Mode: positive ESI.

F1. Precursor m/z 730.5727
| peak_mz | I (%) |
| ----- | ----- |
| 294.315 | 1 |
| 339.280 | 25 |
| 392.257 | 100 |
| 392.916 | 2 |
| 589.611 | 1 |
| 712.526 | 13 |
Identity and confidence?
The ion is C41H81NO7P+. A better scan would help confirm this. It comes off at 22.8 min.

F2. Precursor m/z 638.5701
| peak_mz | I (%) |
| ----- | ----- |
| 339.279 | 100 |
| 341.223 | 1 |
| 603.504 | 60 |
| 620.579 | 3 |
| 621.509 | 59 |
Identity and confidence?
Tentative composition C39H76NO5+. Much of the strong signal is not assigned to this ion. It comes off at 23.1 min.

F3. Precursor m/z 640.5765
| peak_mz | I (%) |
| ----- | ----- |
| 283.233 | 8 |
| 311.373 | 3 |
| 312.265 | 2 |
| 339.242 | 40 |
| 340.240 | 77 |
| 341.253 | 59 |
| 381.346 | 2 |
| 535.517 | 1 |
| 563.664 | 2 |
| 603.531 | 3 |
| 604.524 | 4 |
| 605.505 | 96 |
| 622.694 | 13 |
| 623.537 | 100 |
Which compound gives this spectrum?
The ion is C39H76NO5+. The selected precursor is its M+2 isotope peak. It comes off at 23.2 min.

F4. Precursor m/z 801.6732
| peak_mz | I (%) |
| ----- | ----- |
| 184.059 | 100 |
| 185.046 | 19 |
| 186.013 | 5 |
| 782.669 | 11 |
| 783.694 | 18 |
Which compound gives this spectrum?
Tentative composition C46H92N2O6P+. The selected precursor is its M+2 isotope peak. It comes off at 22.6 min.

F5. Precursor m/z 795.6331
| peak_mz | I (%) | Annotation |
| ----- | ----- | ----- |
| 146.982 | 16 | C2H5NaO4P+ |
| 184.073 | 3 |  |
| 572.576 | 3 |  |
| 590.589 | 2 |  |
| 612.569 | 100 |  |
| 613.573 | 32 |  |
| 736.561 | 44 | C41H80NNaO6P+ (C3H9N lost) |
| 737.565 | 15 |  |
| 795.635 | 3 | C44H89N2NaO6P+ precursor |
Best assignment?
C44H89N2NaO6P+; most likely C44H89N2O6P as [M+Na]+. No structure assigned. Likely class: Sphingolipids. (p = 0.78). It comes off at 22.5 min.

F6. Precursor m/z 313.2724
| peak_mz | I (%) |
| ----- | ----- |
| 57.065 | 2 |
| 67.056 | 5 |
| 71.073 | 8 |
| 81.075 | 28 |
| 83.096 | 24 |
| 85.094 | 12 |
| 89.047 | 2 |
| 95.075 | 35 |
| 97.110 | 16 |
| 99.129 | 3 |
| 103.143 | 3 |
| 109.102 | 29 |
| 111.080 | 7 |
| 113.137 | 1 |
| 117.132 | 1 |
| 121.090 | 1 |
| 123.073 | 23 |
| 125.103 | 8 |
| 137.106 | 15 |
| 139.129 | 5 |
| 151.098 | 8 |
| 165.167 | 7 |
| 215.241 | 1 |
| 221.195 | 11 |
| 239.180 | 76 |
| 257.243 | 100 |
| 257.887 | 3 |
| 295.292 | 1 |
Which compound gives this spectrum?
Tentative composition C19H37O3+. A better scan would help confirm this. Much of the strong signal is not assigned to this ion. It comes off at 23.1 min.

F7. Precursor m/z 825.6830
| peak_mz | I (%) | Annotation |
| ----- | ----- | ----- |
| 184.043 | 100 |  |
| 185.103 | 2 |  |
| 198.029 | 1 |  |
| 641.731 | 2 |  |
| 642.716 | 2 |  |
| 763.736 | 1 |  |
| 764.721 | 10 |  |
| 765.671 | 53 |  |
| 766.632 | 31 | C45H87N2O5P+• |
| 795.480 | 2 |  |
| 796.132 | 1 |  |
| 796.736 | 2 |  |
| 807.736 | 23 |  |
| 825.689 | 4 | C48H94N2O6P+ precursor |
Which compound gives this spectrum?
Probably SM 43:3;O2, C48H93N2O6P, as [M+H]+. A better scan would help confirm this. (p = 0.82). It comes off at 22.7 min.

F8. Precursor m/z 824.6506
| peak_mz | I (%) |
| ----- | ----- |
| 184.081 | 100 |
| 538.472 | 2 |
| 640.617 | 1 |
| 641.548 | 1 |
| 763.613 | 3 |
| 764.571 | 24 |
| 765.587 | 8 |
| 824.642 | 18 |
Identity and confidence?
Tentative composition C48H91NO7P+. A better scan would help confirm this. It comes off at 22.8 min.

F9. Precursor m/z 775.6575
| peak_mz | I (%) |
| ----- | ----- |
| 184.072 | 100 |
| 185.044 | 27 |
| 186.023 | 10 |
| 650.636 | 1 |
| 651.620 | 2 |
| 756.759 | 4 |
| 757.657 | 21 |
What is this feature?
Tentative composition C44H90N2O6P+. The selected precursor is its M+2 isotope peak. It comes off at 22.5 min.

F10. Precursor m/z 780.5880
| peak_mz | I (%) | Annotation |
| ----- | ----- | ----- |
| 294.302 | 3 |  |
| 389.310 | 40 |  |
| 389.955 | 1 |  |
| 392.223 | 100 | C25H30NO3+ |
| 393.032 | 2 |  |
| 639.548 | 2 |  |
| 721.502 | 1 |  |
| 762.531 | 16 |  |
Which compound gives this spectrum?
Tentative composition C45H83NO7P+. Likely class: Glycerophospholipids. (p = 0.81). It comes off at 22.6 min.

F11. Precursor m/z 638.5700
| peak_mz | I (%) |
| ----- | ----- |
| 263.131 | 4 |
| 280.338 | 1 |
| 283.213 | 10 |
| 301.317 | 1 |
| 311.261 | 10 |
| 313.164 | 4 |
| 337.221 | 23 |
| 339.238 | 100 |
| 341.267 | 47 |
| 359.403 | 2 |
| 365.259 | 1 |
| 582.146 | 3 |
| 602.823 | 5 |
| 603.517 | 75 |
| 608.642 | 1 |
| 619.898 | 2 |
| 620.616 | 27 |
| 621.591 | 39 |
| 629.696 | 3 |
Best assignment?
Tentative composition C39H76NO5+. It comes off at 23.5 min.

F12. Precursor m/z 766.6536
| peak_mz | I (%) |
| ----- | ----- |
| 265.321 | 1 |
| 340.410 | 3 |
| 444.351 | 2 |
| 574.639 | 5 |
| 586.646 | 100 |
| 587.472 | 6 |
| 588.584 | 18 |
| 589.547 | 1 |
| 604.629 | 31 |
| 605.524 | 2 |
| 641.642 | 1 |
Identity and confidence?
The ion is C46H88NO7+. A better scan would help confirm this. It comes off at 23.3 min.

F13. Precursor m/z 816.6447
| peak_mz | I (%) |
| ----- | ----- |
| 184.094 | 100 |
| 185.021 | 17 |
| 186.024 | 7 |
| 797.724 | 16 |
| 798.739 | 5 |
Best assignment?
The ion is C46H91NO8P+. A better scan would help confirm this. It comes off at 22.9 min.

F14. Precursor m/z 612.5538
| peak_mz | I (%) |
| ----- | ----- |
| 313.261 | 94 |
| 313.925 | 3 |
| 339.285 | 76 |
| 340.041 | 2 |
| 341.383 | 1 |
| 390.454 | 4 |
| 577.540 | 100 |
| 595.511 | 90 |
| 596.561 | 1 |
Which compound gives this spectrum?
Tentative composition C37H74NO5+. A better scan would help confirm this. It comes off at 23.1 min.

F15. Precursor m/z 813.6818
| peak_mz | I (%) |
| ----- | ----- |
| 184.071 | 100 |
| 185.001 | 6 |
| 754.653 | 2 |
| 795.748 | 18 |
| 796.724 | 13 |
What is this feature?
Tentative composition C47H94N2O6P+. It comes off at 22.9 min.

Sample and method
Species: Homo sapiens
Study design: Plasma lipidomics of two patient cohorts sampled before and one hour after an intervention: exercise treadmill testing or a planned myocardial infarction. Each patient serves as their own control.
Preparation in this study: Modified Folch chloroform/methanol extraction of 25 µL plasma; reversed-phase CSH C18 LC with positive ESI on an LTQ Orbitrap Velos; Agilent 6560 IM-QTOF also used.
Material: plasma
Method: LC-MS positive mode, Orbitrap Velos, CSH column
Extract: modified Folch chloroform/methanol
Study: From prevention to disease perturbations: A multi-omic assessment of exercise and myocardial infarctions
